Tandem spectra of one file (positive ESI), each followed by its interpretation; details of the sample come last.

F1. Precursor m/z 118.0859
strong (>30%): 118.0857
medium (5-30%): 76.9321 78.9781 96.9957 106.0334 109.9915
Tentative composition C5H12NO2+. Elutes at 5.8 min.

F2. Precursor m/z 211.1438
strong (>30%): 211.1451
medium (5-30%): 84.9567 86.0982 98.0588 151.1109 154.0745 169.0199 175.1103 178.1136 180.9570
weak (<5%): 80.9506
C11H19N2O2+; most likely C11H18N2O2 as [M+H]+. No structure assigned. Elutes at 5.9 min.

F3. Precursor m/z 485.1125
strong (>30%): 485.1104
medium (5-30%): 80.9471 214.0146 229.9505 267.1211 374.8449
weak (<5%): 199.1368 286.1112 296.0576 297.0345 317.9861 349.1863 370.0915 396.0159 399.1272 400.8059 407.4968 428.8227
Tentative composition C23H21F3N2NaO3S+. Another ion of the same compound would help confirm this. Elutes at 5.9 min.

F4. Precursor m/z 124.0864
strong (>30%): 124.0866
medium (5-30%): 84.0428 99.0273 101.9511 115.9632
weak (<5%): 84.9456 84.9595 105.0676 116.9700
Tentative composition C6H10N3+. This scan alone may not settle the call. Elutes at 6.4 min.

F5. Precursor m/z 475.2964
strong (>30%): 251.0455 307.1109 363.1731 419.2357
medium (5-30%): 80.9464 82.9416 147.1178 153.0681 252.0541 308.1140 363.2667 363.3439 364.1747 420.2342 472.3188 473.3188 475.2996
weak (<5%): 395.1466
C28H44O4P+; most likely C28H43O4P as [M+H]+. No structure assigned. Class: Organic phosphoric acids and derivatives. (p = 0.86). Elutes at 6.5 min.
Possible structures for C28H43O4P [M+H]+ (probability): bis(2,4-ditert-butylphenyl) hydrogen phosphate, CC(C)(C)c1ccc(OP(=O)(O)Oc2ccc(C(C)(C)C)cc2C(C)(C)C)c(C(C)(C)C)c1, p=30%; bis(2,6-ditert-butylphenyl) hydrogen phosphate, CC(C)(C)c1cccc(C(C)(C)C)c1OP(=O)(O)Oc1c(C(C)(C)C)cccc1C(C)(C)C, p=7%; CC(C)(C)CC(C)(C)c1ccc(OP(=O)(O)Oc2ccc(C(C)(C)CC(C)(C)C)cc2)cc1, p=4%; bis(3,5-ditert-butylphenyl) hydrogen phosphate, CC(C)(C)c1cc(OP(=O)(O)Oc2cc(C(C)(C)C)cc(C(C)(C)C)c2)cc(C(C)(C)C)c1, p=3%; something else, p=56%

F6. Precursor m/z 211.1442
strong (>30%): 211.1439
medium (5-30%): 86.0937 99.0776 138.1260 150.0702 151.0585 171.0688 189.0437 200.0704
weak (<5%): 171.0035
C11H19N2O2+; most likely C11H18N2O2 as [M+H]+. No structure assigned. Elutes at 6.6 min.

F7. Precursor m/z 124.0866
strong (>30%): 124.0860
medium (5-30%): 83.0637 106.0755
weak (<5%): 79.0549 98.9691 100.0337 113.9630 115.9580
Tentative composition C6H10N3+. Elutes at 6.8 min.

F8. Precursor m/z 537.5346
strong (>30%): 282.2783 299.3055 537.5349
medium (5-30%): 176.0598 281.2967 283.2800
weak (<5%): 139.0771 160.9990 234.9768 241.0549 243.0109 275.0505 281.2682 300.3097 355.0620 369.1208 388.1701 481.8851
Tentatively N-[2-(hexadecanoylamino)ethyl]hexadecanamide, CCCCCCCCCCCCCCCC(=O)NCCNC(=O)CCCCCCCCCCCCCCC or a related isomer (C34H68N2O2, [M+H]+). Class: Fatty Acyls. This scan alone may not settle the call. (p = 0.63). Elutes at 7.4 min.
Possible structures for C34H68N2O2 [M+H]+ (probability): N-[2-(hexadecanoylamino)ethyl]hexadecanamide, CCCCCCCCCCCCCCCC(=O)NCCNC(=O)CCCCCCCCCCCCCCC, p=63%; something else, p=37%

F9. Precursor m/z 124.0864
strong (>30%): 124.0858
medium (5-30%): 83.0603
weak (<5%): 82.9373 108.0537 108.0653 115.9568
Ion formula C6H10N3+; adduct and structure open. Elutes at 7.4 min.

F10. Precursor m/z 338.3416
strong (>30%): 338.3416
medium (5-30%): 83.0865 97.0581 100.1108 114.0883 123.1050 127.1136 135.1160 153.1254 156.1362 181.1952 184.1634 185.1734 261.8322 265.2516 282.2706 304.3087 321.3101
Tentative composition C22H44NO+. Elutes at 7.7 min.

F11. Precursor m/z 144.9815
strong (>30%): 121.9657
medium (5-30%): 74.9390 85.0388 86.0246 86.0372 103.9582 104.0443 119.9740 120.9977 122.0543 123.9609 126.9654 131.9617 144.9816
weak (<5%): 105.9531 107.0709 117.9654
Tentative composition C2H7ClO3P+. This scan alone may not settle the call. Much of the strong signal is not assigned to this ion. Elutes at 8.4 min.

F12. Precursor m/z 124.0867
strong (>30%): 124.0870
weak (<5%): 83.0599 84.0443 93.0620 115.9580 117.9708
Ion formula C6H10N3+; adduct and structure open. Elutes at 8.5 min.

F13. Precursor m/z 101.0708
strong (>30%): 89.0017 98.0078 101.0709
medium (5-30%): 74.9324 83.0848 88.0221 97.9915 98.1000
Tentative composition C4H9N2O+. This scan alone may not settle the call. Elutes at 8.7 min.

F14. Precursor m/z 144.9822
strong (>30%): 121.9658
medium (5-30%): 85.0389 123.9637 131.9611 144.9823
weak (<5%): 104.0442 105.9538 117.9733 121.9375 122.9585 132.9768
Likely inorganic or metal-containing ion. (p = 0.80). Elutes at 9.0 min.

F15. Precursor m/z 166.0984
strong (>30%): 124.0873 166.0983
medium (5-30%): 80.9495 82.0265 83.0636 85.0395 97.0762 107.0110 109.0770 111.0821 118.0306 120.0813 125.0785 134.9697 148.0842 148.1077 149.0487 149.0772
Tentative composition C8H12N3O+. This scan alone may not settle the call. Elutes at 9.2 min.

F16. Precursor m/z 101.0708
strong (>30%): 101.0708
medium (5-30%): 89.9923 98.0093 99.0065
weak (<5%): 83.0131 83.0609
C4H9N2O+; most likely C4H8N2O as [M+H]+. No structure assigned. Elutes at 9.2 min.

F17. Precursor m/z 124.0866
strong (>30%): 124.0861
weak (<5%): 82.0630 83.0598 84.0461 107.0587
Ion formula C6H10N3+; adduct and structure open. This scan alone may not settle the call. Elutes at 9.3 min.

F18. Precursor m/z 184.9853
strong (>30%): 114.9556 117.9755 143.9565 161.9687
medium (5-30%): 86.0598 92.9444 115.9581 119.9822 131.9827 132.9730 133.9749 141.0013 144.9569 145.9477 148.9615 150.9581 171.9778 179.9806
Likely inorganic or metal-containing ion. This scan alone may not settle the call. (p = 0.78). Elutes at 9.4 min.

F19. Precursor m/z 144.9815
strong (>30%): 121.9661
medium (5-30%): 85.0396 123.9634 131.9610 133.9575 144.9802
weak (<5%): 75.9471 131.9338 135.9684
Likely inorganic or metal-containing ion. (p = 0.80). Elutes at 9.5 min.

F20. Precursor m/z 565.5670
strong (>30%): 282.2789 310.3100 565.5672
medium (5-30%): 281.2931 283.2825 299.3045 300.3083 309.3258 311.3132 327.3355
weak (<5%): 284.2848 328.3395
Likely N-[2-(hexadecanoylamino)ethyl]octadecanamide, CCCCCCCCCCCCCCCCCC(=O)NCCNC(=O)CCCCCCCCCCCCCCC or a close isomer (C36H72N2O2, [M+H]+). Class: Fatty Acyls. (p = 0.73). Elutes at 9.5 min.
Possible structures for C36H72N2O2 [M+H]+ (probability): N-[2-(hexadecanoylamino)ethyl]octadecanamide, CCCCCCCCCCCCCCCCCC(=O)NCCNC(=O)CCCCCCCCCCCCCCC, p=73%; something else, p=27%

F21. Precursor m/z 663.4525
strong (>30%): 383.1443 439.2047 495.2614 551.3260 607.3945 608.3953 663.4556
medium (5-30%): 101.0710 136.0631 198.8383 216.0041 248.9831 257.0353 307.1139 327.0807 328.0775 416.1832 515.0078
C42H64O4P+; most likely C42H63O4P as [M+H]+. No structure assigned. This scan alone may not settle the call. (p = 0.76). Elutes at 9.6 min.
Possible structures for C42H63O4P [M+H]+ (probability): Tris(2,4-di-tert-butylphenyl)phosphate, CC(C)(C)c1ccc(OP(=O)(Oc2ccc(C(C)(C)C)cc2C(C)(C)C)Oc2ccc(C(C)(C)C)cc2C(C)(C)C)c(C(C)(C)C)c1, p=29%; something else, p=71%

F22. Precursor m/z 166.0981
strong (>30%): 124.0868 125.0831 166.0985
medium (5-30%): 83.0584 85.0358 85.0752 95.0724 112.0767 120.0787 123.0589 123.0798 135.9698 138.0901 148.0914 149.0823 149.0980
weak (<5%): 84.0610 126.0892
C8H12N3O+; most likely C8H11N3O as [M+H]+. No structure assigned. This scan alone may not settle the call. (p = 0.74). Elutes at 9.7 min.
Possible structures for C8H11N3O [M+H]+ (probability): N-(2,5-dimethylpyrimidin-4-yl)acetamide, CC(=O)Nc1nc(C)ncc1C (in silico), p=7%; CC(=O)Nc1cnc(C)nc1C (in silico), p=3%; CC(=O)Nc1nc(C)cnc1C (in silico), p=3%; something else, p=87%

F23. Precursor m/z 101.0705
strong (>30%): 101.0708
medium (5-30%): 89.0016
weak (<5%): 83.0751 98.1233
Tentative composition C4H9N2O+. Elutes at 9.7 min.

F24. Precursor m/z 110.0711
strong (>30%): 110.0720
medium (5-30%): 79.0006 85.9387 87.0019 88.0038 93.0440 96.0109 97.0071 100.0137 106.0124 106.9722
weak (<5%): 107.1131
Ion formula C5H8N3+; adduct and structure open. This scan alone may not settle the call. Elutes at 9.9 min.

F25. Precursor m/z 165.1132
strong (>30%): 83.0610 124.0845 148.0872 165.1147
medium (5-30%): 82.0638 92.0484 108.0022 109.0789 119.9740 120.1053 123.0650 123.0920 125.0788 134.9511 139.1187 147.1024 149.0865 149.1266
Tentative composition C8H13N4+. Elutes at 9.9 min.

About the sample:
Source given for the study: Homo sapiens
Instrument: maXis
Sample: medium: tryptic soy broth; strain: Lactobacillus jensenii 208-1; material: culture supernatant; extract: SPE, 100% methanol elution; method: C18 reverse phase, positive ESI, maXis Impact HD; setting: anaerobic
Data set: HMP cultures full set
